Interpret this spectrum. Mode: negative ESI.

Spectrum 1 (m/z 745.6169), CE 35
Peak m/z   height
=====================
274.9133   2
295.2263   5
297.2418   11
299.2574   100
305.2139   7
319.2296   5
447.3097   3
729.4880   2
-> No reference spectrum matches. Ranked ion formulas (unconfirmed): C42H86N2O6P- (score 0.13, explains 78%). RT 121 s.

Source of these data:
Species: Homo sapiens
Mass spectrometer: Obitrap ID-X Tribrid
Clinical group: deceased body donor
Time: 872 days post-mortem
Method: HILIC, negative ESI, metabolomics
Decomposition stage: Skeletonised
Material: tibial bone
Data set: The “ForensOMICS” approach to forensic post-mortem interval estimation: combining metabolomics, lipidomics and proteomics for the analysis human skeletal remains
